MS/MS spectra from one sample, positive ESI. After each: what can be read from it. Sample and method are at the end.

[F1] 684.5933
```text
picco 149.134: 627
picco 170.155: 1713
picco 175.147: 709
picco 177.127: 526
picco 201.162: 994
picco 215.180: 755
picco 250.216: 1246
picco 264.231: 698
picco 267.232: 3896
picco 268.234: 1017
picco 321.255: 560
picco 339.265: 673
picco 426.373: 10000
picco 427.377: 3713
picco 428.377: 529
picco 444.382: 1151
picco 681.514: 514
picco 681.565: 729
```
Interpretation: Ion formula probably C44H78NO4+. Retention 433 s.

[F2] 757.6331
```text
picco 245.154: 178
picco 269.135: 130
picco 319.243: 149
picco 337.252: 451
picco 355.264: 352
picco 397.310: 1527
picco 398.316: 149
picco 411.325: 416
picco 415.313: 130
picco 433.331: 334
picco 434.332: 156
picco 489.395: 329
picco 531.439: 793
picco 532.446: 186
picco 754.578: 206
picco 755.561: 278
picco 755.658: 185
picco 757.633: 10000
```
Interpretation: Ion formula probably C48H85O6+. Retention 434 s.

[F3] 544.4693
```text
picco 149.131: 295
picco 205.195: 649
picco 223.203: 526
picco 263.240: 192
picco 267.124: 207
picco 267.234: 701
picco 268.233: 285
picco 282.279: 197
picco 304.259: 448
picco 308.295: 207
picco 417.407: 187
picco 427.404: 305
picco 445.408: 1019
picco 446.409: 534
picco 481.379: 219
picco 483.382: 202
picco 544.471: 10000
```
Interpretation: Ion formula probably C33H63NNaO3+. This ion alone may not settle the call. Retention 452 s.

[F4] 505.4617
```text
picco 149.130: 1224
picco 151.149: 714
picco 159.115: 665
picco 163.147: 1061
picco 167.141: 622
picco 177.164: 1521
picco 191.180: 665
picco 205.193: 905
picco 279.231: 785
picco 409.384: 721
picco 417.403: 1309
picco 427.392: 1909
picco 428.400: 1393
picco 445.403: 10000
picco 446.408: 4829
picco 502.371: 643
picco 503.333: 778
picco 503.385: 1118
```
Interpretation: Ion formula probably C33H61O3+. Estimated probability 0.56. Retention 459 s.

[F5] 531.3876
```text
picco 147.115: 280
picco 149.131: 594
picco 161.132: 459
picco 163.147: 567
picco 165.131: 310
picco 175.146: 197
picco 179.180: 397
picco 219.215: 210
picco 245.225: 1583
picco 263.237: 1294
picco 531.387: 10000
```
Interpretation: Fragments with one fitting formula: 161.132 C12H17+, 149.131 C11H17+. No confident formula. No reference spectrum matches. Retention 472 s.

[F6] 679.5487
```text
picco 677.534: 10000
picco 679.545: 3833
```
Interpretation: Tentative formulas, best first: C41H75O7+ 0.20. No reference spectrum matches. Retention 477 s.

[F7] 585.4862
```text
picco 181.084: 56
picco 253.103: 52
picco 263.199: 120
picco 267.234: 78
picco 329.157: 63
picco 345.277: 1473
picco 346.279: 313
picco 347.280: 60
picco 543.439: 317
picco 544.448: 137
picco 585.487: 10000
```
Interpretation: Tentative formulas, best first: C38H65O4+ 0.15. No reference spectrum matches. Retention 505 s.

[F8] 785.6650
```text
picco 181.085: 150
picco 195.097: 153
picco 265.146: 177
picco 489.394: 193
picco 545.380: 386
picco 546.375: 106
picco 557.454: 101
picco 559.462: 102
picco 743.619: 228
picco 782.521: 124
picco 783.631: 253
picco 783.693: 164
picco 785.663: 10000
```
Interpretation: C50H89O6+; most likely C50H88O6 as [M+H]+. No structure assigned. Retention 511 s.

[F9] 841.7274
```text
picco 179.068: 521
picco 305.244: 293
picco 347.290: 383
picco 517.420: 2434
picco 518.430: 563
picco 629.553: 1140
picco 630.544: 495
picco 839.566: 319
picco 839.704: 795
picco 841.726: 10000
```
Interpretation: Ion formula probably C54H97O6+. Retention 576 s.

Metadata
MS platform: maXis
Preparation in this study: Chemically synthesized acyl ester mixtures; LC-MS/MS on Bruker maXis HD Q-ToF, Kinetex polar C18 column, water/acetonitrile with 0.1% formic acid gradient, positive mode.
Study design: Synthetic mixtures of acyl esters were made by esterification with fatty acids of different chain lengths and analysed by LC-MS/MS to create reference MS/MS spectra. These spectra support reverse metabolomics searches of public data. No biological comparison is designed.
Method: LC-MS/MS, maXis Q-ToF, positive mode
Run type: standard
Material: synthetic acyl ester mixture with fatty acid C15:1
Dataset: Synthetic mixtures of acyl esters
Repository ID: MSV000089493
